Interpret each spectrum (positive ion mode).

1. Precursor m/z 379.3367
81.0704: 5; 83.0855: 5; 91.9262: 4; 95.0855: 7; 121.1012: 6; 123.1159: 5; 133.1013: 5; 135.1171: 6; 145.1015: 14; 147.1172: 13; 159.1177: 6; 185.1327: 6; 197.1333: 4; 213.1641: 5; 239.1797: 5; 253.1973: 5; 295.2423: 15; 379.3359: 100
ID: Ion formula probably C28H43+. Confidence 0.78. Elutes at 6.3 min.

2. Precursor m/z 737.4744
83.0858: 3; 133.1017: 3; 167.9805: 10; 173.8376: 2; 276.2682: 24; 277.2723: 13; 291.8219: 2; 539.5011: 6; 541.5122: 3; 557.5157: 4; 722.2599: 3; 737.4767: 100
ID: Low-mass fragments fit 133.1017 C10H13+, 83.0858 C6H11+. No confident formula. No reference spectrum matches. Elutes at 6.6 min.

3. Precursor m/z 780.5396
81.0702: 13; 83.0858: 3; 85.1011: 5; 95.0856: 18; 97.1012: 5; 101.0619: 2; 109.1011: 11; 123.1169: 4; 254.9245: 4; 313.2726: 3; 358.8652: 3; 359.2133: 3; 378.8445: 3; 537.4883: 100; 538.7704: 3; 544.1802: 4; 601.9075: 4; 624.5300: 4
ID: Low-mass fragments fit 109.1011 C8H13+, 95.0856 C7H11+, 85.1011 C6H13+, 81.0702 C6H9+. No confident formula. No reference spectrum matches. Elutes at 6.1 min.

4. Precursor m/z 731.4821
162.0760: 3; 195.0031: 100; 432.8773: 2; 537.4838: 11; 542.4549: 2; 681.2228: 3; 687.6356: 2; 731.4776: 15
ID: C37H73NaO10P+; most likely C37H73O10P as [M+Na]+. No structure assigned. Likely class: Glycerophospholipids. Confidence 0.72. Elutes at 6.1 min.

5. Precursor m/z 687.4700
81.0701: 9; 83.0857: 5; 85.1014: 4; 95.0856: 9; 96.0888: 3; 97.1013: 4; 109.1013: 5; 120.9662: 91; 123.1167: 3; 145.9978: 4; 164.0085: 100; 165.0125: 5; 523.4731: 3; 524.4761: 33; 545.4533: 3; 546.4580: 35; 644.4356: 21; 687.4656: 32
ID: Low-mass fragments fit 109.1013 C8H13+, 95.0856 C7H11+, 81.0701 C6H9+. No confident formula. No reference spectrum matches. Elutes at 7.7 min.

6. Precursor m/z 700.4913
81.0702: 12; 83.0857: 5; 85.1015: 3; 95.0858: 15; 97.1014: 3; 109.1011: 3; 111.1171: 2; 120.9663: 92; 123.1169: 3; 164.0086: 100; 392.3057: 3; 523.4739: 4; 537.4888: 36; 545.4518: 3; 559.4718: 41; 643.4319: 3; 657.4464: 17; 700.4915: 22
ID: Mass differences fit C2H8NO4P to 559.4718. C36H72NNaO8P+; most likely C36H72NO8P as [M+Na]+. No structure assigned. Confidence 0.93. Elutes at 6.9 min.
Candidates for C36H72NO8P [M+Na]+, with the chance of each: CCCCCCCCCCCCCCC(=O)OCC(COP(=O)(O)OCCNC)OC(=O)CCCCCCCCCCCCCC, p=0.30; CCCCCCCCCCCCCCC(=O)OCC(COP(=O)(O)OCCCN)OC(=O)CCCCCCCCCCCCCC, p=0.04; none of these, p=0.66

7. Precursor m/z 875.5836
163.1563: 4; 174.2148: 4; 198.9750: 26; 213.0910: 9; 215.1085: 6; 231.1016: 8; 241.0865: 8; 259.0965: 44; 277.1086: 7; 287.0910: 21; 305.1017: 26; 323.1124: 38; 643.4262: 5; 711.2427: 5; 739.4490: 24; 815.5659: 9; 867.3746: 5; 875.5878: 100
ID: Mass differences fit C2H4O2 to 815.5659. Low-mass fragments fit 163.1563 C6H19N4O+. No confident formula. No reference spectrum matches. Elutes at 7.1 min.

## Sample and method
Organism: Bacillus subtilis
Mass spectrometer: Q Exactive
Preparation in this study: Cultures in LB at 30 C for 18 h; cells quenched in cold methanol, sonicated, dried, resuspended in 50% methanol with 1% formic acid; C18 Kinetex column, Q-Exactive positive DDA, resolution 17,500.
Medium: LB
Title: Bacilus subtilis fungus interaction II
Keywords: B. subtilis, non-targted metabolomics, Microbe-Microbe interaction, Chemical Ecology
